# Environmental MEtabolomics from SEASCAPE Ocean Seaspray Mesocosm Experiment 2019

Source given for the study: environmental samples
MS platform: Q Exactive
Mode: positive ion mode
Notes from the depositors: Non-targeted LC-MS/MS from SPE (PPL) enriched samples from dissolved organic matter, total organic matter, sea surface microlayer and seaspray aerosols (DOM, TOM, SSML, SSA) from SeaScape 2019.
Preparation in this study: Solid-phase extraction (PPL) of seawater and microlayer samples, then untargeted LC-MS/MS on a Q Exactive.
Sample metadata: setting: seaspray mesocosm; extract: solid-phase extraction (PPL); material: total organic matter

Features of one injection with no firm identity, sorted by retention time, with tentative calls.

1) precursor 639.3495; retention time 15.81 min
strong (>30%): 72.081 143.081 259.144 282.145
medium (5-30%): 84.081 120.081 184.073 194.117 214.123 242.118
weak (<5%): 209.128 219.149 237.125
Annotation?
Small ions: 143.081 C6H11N2O2+, 120.081 C8H10N+, 84.081 C5H10N+, 72.081 C4H10N+. Commonly read as 120.081 (phenylalanine immonium), though other structures fit. Tentative formulas, best first: C33H47N6O7+ 0.09. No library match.

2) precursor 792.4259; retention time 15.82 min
strong (>30%): 375.200 522.284
medium (5-30%): 184.074 [C10H11NNaO+] 304.129 354.220 [C24H29NNa+] 380.194 [C20H27N3NaO3+] 398.205 403.201 [C25H27N2O3+] 412.227 465.296 491.277 509.287 511.290 568.276 605.360 633.364 661.362 679.373
weak (<5%): 253.131 [C14H18N2NaO+] 508.263 628.262 635.378
What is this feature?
Likely formula C39H59N7O9 ([M+Na]+, ion C39H59N7NaO9+). This scan alone may not settle the call. Estimated probability 0.75.

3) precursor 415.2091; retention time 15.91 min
strong (>30%): 117.054 [C5H9O3+]
medium (5-30%): 59.049 [C3H7O+] 81.069 [C6H9+] 81.903 119.085 [C9H11+] 145.101 [C11H13+] 151.075 [C9H11O2+] 161.096 [C11H13O+] 163.015 202.890 207.136 [C11H20NaO2+] 215.143 [C15H19O+] 241.964 243.137 [C16H19O2+ loss of C6H13NaO4] 261.127 [C19H17O+ loss of C3H15NaO5] 269.154 [C18H21O2+ loss of C4H11NaO4] 313.183 408.005
Best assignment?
Tentative composition C22H32NaO6+. Estimated probability 0.69.

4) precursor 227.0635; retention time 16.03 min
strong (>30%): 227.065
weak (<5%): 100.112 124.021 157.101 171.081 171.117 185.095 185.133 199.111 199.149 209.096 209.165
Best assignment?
Formula: undetermined. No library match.

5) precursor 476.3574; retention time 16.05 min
strong (>30%): 476.358 [C25H50NO7+ precursor]
medium (5-30%): 96.080 [C6H10N+] 104.107 [C5H14NO+] 192.123 [C8H18NO4+] 285.242 [C17H33O3+ loss of C8H17NO4] 313.237 [C18H33O4+ loss of C7H17NO3]
weak (<5%): 57.069 [C4H9+] 71.085 [C5H11+] 73.028 [C3H5O2+] 81.069 [C6H9+] 85.101 [C6H13+] 95.085 [C7H11+] 97.101 [C7H13+] 109.101 [C8H13+] 211.205 [C14H27O+] 229.217 248.149 [C11H22NO5+] 255.232 [C16H31O2+] 286.246 361.104 378.283 388.341 [C22H46NO4+ loss of C3H4O3]
What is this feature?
Tentative composition C25H50NO7+. Estimated probability 0.61.
Chance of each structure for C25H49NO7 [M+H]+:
  CCCCCCCCCCCCCC(=O)OCC(O)COCC(OCC[N+](C)(C)C)C(=O)[O-] (in silico) 0.15
  not listed 0.85

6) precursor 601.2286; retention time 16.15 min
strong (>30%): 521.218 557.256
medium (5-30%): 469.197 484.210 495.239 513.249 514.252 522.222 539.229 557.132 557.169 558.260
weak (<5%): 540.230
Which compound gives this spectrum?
Tentative composition C32H33N4O8+. This scan alone may not settle the call. Much of the strong signal is not assigned to this ion.

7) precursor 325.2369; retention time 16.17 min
strong (>30%): 81.070 [C6H9+] 93.070 [C7H9+] 95.085 [C7H11+] 121.101 [C9H13+] 123.117 [C9H15+] 135.117 [C10H15+ loss of C9H18O4] 149.132 [C11H17+ loss of C8H16O4] 159.117 [C12H15+ loss of C7H18O4] 205.195 [C15H25+ loss of C4H8O4] 215.180 [C16H23+ loss of C3H10O4] 233.190 [C16H25O+ loss of C3H8O3]
medium (5-30%): 67.054 [C5H7+] 79.054 [C6H7+] 107.085 [C8H11+] 109.101 [C8H13+] 119.085 [C9H11+] 131.085 [C10H11+ loss of C9H22O4] 133.101 [C10H13+ loss of C9H20O4] 137.132 [C10H17+ loss of C9H16O4] 145.101 [C11H13+ loss of C8H20O4] 147.117 [C11H15+ loss of C8H18O4] 173.132 [C13H17+ loss of C6H16O4]
Identity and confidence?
Likely the lipid MG 16:3 (C19H32O4, [M+H]+). Estimated probability 0.87.

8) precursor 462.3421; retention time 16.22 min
strong (>30%): 104.107 [C5H14NO+] 462.342 [C24H48NO7+ precursor]
medium (5-30%): 132.102 [C6H14NO2+]
weak (<5%): 105.110
What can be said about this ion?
Tentatively LDGCC 14:0, CCCCCCCCCCCCCC(=O)OCC(O)COC(OCC[N+](C)(C)C)C(=O)[O-] or a related isomer (C24H47NO7, [M+H]+). Estimated probability 0.63.
Chance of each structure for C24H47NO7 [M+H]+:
  LDGCC 14:0, CCCCCCCCCCCCCC(=O)OCC(O)COC(OCC[N+](C)(C)C)C(=O)[O-] 0.63
  not listed 0.37
